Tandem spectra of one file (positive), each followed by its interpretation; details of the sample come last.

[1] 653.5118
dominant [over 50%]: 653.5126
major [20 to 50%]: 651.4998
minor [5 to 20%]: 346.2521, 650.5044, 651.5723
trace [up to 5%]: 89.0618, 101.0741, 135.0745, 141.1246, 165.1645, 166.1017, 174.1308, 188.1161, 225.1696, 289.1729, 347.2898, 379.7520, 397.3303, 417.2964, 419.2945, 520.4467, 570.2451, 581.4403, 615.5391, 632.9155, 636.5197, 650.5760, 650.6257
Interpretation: Ion formula probably C40H70NaO5+. This ion alone may not settle the call. tR 836 s.

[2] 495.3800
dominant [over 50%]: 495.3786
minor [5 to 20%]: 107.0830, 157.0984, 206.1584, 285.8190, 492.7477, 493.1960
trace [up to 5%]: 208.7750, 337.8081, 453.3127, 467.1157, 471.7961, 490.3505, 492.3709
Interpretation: Ion formula probably C31H52NaO3+. This ion alone may not settle the call. tR 844 s.

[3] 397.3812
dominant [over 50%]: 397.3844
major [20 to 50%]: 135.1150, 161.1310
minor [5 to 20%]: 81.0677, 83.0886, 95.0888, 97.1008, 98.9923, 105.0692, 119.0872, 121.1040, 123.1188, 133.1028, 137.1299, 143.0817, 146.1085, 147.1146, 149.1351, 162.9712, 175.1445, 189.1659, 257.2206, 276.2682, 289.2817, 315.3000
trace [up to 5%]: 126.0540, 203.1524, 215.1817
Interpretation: Fragments with one fitting formula: 161.1310 C12H17+, 105.0692 C8H9+, 97.1008 C7H13+. tR 841 s.

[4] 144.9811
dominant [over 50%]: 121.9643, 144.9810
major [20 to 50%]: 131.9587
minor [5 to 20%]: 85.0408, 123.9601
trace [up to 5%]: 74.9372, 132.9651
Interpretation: Reads as inorganic or metal-containing ion. (p = 0.80). tR 829 s.

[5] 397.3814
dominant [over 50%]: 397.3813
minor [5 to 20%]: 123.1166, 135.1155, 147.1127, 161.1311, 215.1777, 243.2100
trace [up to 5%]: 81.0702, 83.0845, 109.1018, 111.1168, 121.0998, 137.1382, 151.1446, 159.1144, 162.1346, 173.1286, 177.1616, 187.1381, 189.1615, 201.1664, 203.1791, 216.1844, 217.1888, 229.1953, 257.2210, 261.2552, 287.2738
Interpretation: Ion formula probably C29H49+. tR 843 s.

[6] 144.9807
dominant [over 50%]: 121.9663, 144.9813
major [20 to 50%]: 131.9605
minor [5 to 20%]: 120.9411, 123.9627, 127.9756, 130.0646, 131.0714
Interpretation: Reads as inorganic or metal-containing ion. (p = 0.80). tR 817 s.

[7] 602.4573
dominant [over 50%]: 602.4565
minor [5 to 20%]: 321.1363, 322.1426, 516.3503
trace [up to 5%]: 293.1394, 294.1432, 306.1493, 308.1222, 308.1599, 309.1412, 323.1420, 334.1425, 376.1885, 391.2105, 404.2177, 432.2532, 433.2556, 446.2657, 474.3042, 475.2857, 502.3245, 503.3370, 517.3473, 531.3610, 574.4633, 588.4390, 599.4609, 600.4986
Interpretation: Precursor loses CO to 574.4633. tR 840 s.

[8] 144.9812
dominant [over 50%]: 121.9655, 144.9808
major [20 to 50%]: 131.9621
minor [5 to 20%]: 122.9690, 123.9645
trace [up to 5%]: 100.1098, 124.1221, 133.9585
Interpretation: Reads as inorganic or metal-containing ion. (p = 0.80). tR 831 s.

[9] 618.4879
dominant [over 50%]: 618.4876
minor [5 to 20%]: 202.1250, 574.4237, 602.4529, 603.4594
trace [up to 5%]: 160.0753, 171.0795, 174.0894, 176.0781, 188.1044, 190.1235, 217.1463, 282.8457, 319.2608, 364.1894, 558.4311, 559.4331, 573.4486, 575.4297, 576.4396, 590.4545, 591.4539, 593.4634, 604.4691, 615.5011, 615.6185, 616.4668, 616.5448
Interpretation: Precursor loses C2H4 to 590.4545, C3H6 to 576.4396. tR 837 s.

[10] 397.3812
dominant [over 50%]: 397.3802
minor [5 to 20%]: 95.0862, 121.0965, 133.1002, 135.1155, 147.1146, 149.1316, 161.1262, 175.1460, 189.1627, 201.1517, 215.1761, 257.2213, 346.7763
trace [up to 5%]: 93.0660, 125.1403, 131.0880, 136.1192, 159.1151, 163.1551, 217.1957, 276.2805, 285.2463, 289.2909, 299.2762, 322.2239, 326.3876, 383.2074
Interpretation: Ion formula probably C29H49+. tR 845 s.

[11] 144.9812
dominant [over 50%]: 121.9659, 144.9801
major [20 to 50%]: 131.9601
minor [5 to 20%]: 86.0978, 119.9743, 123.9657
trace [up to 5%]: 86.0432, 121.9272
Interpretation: Reads as inorganic or metal-containing ion. (p = 0.80). tR 828 s.

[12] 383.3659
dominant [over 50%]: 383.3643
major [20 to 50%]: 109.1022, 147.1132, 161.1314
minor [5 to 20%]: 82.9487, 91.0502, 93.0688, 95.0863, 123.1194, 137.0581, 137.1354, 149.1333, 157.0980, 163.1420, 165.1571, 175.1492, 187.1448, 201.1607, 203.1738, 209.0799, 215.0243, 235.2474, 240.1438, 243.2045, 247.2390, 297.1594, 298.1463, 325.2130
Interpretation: Ion formula C28H47+; adduct and structure open. tR 819 s.

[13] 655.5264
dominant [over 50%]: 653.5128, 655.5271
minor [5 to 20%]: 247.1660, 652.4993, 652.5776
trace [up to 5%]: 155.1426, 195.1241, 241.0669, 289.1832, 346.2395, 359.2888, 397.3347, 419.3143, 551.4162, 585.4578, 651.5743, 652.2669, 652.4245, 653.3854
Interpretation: Reads as inorganic or metal-containing ion. A better scan would help confirm this. (p = 0.74). tR 835 s.

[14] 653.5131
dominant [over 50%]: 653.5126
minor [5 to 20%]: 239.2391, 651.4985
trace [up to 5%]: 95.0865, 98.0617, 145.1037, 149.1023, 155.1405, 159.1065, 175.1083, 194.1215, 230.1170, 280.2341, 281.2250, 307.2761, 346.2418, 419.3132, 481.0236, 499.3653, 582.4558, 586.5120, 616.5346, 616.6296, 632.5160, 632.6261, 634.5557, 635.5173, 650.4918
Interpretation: Ion formula probably C40H70NaO5+. This ion alone may not settle the call. tR 839 s.

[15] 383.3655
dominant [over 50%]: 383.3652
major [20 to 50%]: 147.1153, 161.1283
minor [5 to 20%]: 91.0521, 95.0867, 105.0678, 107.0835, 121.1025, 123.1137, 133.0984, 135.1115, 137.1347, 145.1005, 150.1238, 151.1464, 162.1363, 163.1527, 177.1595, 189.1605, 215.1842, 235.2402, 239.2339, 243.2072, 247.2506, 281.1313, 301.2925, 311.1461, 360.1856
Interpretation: Ion formula probably C28H47+. tR 816 s.

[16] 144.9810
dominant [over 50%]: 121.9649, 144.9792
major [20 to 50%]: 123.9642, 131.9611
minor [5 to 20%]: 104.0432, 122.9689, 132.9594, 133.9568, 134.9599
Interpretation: Reads as inorganic or metal-containing ion. (p = 0.80). tR 816 s.

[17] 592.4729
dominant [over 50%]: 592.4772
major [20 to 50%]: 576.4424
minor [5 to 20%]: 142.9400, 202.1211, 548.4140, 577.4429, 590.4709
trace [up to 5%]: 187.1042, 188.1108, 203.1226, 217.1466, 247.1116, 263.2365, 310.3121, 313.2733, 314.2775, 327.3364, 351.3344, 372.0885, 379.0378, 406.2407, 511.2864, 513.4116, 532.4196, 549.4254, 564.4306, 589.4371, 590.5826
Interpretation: No confident match or formula. tR 818 s.

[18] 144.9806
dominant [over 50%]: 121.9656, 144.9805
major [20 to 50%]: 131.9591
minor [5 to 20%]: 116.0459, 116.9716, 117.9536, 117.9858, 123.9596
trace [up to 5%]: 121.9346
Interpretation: Reads as inorganic or metal-containing ion. (p = 0.80). tR 815 s.

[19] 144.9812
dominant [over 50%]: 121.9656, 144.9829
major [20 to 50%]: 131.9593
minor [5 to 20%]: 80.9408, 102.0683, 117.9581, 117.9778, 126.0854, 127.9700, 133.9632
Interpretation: Reads as inorganic or metal-containing ion. (p = 0.80). tR 818 s.

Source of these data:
Sample origin: Mus musculus
Mass spectrometer: maXis
Sample metadata: genotype: wild type; treatment: normal chow diet; material: feces; method: reverse phase C18, ESI positive, maXis Impact HD; strain: C57Bl/6; extract: ethanol-water (9:1); time: 6 months; antibiotics: none
Title: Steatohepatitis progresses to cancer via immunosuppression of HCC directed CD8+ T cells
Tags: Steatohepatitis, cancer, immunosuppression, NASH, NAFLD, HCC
